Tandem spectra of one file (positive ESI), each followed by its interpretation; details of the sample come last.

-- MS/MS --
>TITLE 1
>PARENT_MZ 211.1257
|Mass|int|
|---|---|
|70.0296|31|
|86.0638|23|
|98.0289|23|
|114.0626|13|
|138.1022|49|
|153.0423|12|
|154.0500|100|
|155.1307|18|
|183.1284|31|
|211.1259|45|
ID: Unassigned. tR 2.6 min.

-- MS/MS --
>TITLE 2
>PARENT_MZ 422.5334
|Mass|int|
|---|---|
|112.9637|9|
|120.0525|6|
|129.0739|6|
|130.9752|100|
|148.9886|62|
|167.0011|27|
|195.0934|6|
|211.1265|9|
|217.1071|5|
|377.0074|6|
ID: Reads as inorganic or metal-containing ion. tR 2.0 min.

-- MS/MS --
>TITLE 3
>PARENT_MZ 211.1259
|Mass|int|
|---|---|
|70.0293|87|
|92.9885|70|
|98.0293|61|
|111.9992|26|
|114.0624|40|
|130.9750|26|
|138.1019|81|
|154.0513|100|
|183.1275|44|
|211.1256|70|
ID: No confident match or formula. tR 1.8 min.

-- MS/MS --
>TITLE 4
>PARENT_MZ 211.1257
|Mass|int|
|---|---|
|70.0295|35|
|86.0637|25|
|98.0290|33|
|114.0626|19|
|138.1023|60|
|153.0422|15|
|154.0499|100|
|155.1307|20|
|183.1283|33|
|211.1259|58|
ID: No confident match or formula. tR 2.7 min.

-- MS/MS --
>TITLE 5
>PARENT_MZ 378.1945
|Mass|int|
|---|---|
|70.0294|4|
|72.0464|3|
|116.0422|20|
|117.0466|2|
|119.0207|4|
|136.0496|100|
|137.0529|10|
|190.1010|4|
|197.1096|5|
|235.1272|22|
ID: Likely magnesium adduct ion: MgC11H31N4O7Na+. tR 1.9 min.

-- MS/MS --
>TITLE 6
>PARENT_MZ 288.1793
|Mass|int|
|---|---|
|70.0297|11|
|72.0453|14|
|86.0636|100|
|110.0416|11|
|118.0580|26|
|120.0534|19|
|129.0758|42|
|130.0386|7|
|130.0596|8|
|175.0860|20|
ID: Likely magnesium adduct ion: MgC11H26N3O4+. tR 2.4 min.

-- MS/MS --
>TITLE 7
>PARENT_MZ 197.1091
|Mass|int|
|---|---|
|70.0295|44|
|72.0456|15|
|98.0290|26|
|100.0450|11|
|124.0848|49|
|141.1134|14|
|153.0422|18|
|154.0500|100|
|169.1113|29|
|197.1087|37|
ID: No confident match or formula. tR 1.8 min.

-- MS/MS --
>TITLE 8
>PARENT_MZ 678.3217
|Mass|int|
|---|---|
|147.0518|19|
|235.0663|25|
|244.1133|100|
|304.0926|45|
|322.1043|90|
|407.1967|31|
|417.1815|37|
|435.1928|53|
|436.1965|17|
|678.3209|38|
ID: Ranked ion formulas (unconfirmed): C37H48N3O7S+ (93% of fragment height). tR 2.0 min.

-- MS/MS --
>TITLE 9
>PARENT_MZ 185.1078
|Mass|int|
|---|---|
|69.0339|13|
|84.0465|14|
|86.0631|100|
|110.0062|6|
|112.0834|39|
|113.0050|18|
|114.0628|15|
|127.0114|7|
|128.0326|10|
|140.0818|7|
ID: Not annotated. tR 2.3 min.

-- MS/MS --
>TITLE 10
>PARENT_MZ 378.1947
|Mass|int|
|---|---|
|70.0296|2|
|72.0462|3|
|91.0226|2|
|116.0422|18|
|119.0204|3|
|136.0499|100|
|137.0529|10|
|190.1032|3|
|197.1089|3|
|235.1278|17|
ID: Likely magnesium adduct ion: MgC11H31N4O7Na+. tR 1.9 min.

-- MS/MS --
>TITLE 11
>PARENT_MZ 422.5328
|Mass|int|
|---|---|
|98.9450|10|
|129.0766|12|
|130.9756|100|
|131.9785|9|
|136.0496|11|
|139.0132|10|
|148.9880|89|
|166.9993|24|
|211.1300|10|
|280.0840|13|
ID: Reads as inorganic or metal-containing ion. tR 1.9 min.

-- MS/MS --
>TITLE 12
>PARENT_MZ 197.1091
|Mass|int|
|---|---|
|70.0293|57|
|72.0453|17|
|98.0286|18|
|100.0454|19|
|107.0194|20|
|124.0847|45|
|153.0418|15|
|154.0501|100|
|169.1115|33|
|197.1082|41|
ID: Unassigned. tR 1.6 min.

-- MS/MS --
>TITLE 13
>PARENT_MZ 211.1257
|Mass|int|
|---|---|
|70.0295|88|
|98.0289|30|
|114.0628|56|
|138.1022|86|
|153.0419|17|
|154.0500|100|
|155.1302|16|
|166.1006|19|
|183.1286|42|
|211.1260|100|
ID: No annotation. tR 2.7 min.

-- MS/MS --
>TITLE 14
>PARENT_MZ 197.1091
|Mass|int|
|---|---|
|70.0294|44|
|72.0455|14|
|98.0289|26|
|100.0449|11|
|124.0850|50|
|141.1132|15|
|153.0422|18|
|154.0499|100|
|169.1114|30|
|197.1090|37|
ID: Unassigned. tR 1.8 min.

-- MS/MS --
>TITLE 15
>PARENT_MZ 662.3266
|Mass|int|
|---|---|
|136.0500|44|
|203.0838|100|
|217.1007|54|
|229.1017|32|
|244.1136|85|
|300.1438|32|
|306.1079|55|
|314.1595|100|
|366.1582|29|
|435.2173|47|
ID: Small ions: 136.0500 C6H6N3O+. tR 2.5 min.

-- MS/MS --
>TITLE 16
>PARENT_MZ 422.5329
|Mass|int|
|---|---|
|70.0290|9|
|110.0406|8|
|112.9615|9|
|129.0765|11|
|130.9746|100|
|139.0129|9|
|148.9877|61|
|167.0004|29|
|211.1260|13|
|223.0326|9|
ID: Reads as inorganic or metal-containing ion. tR 2.0 min.

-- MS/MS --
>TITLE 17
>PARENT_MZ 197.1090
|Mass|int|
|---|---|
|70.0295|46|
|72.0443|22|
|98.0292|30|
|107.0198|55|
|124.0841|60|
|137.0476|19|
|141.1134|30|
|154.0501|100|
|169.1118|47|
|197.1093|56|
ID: Not annotated. tR 1.6 min.

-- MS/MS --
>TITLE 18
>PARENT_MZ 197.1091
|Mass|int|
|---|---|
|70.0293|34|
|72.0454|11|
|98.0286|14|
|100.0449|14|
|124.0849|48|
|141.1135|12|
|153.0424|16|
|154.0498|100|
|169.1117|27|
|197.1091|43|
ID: Not annotated. tR 1.7 min.

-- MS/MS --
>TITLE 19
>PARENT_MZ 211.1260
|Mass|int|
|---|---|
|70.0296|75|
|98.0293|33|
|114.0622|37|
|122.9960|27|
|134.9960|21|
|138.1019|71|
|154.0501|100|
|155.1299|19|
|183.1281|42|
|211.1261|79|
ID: Not annotated. tR 2.1 min.

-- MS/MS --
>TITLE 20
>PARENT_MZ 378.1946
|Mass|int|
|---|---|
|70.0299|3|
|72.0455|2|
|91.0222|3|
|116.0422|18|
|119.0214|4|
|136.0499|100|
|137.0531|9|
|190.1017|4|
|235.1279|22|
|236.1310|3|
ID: Likely magnesium adduct ion: MgC11H31N4O7Na+. tR 2.0 min.

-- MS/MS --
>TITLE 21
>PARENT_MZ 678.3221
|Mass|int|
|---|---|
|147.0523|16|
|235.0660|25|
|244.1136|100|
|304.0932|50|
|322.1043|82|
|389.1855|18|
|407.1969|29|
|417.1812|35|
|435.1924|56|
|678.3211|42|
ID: Ranked ion formulas (unconfirmed): C37H48N3O7S+ (98% of fragment height). tR 2.1 min.

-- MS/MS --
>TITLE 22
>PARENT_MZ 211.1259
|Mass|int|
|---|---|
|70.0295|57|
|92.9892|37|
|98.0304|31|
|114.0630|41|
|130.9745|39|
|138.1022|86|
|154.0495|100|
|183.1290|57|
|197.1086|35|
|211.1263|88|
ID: Unknown. tR 1.9 min.

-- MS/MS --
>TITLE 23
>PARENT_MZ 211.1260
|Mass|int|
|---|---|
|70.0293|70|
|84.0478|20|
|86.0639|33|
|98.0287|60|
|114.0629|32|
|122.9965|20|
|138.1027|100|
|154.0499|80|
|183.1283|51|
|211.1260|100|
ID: Not annotated. tR 1.5 min.

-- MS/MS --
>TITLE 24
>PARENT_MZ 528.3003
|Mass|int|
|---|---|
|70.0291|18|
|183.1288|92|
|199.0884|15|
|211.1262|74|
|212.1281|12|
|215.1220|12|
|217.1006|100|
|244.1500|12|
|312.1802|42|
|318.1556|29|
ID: Small ions: 70.0291 C3H4NO+. tR 2.2 min.

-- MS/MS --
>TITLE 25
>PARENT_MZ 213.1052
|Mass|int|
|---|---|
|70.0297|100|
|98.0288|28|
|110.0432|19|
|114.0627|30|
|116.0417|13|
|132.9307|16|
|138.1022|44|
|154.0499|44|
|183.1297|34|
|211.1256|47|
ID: Small ions: 138.1022 C7H12N3+. tR 2.2 min.

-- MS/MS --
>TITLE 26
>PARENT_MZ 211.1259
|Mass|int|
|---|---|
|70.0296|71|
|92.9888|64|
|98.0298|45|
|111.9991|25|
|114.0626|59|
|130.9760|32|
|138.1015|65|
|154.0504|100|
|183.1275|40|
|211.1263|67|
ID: No annotation. tR 1.8 min.

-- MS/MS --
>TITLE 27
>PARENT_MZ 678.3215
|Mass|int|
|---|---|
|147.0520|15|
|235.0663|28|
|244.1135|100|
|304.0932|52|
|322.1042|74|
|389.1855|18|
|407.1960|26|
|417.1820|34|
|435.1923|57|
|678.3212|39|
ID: Ranked ion formulas (unconfirmed): C37H48N3O7S+ (96% of fragment height). tR 2.0 min.

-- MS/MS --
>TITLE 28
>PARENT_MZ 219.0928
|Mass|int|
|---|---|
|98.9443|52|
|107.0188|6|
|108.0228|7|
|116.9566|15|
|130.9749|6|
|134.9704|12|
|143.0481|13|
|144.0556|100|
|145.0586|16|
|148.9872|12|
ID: Reads as inorganic or metal-containing ion. A better scan would help confirm this. tR 1.8 min.

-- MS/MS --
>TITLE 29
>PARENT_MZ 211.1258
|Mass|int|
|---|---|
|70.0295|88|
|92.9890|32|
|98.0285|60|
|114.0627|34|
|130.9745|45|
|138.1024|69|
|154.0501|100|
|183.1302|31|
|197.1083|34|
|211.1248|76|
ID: Mass differences fit CO to 183.1302. tR 1.8 min.

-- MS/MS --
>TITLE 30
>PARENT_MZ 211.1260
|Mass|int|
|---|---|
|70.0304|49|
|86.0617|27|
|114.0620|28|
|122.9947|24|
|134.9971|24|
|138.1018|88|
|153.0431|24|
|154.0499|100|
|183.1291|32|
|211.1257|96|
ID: Not annotated. tR 1.6 min.

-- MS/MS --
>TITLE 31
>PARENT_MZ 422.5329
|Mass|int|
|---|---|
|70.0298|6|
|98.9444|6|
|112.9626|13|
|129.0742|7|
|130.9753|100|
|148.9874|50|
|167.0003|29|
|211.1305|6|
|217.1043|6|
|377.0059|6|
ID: Reads as inorganic or metal-containing ion. tR 2.0 min.

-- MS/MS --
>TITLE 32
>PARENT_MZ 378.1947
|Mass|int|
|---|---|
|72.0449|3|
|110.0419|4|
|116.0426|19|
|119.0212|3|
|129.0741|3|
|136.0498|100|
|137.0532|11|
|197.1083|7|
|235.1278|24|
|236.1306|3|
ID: Likely magnesium adduct ion: MgC11H31N4O7Na+. tR 1.9 min.

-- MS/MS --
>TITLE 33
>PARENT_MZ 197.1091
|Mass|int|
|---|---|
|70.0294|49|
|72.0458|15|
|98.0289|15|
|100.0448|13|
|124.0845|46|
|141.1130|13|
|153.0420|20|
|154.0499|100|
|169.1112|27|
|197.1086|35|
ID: Not annotated. tR 1.7 min.

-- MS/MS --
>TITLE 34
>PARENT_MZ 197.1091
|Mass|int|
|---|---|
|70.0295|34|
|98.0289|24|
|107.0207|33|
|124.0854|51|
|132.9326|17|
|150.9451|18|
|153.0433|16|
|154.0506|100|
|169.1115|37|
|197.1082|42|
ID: Unassigned. tR 1.6 min.

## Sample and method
Species: Roseomonas sp.
Instrument: impact HD
This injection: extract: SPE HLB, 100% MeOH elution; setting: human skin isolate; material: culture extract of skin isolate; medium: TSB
Data set: Human Skin Microbiome Isolates
